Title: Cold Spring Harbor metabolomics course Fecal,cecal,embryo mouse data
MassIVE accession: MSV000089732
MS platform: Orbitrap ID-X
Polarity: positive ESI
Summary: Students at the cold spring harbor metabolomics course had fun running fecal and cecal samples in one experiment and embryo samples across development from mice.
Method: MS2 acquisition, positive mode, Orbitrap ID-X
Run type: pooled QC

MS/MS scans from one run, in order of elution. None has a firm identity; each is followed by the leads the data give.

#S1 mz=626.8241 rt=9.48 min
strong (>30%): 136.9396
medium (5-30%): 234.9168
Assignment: Reads as inorganic or metal-containing ion.

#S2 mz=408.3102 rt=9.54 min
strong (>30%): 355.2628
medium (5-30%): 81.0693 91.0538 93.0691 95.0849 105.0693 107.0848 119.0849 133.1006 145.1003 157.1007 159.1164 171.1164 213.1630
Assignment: Ion formula C24H42NO4+; adduct and structure open. Class: Steroids and steroid derivatives.
Candidates for C24H38O4 [M+NH4]+, with the chance of each: Apocholic acid, CC(CCC(=O)O)C1CCC2=C3CCC4CC(O)CCC4(C)C3CC(O)C21C, p=37%; 7alpha-hydroxy-3-oxo-5beta-cholan-24-oate, CC(CCC(=O)O)C1CCC2C3C(O)CC4CC(=O)CCC4(C)C3CCC12C, p=7%; something else, p=56%

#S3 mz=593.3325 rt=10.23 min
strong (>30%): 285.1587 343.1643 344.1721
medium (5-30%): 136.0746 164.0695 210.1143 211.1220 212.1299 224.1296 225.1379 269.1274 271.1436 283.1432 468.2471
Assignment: Assigned ions: 285.1587 C17H21N2O2+, 211.1220 C14H15N2+. C33H45N4O6+; most likely C33H44N4O6 as [M+H]+. No structure assigned.

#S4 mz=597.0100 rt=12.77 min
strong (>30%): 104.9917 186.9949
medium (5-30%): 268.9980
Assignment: Likely salt cluster ion: C14H21O14Na8+.

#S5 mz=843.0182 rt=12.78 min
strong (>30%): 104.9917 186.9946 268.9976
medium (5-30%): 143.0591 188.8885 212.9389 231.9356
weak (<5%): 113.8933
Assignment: Likely salt cluster ion: C20H30O20Na11+.

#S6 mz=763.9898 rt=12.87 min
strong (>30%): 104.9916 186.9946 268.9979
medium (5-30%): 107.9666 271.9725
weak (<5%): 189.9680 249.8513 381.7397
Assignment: Likely salt cluster ion: C16H24NO19Na10+.

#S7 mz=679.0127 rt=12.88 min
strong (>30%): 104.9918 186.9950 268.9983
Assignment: Likely salt cluster ion: C16H24O16Na9+.

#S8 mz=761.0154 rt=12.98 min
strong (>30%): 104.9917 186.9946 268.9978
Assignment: Likely salt cluster ion: C18H27O18Na10+.
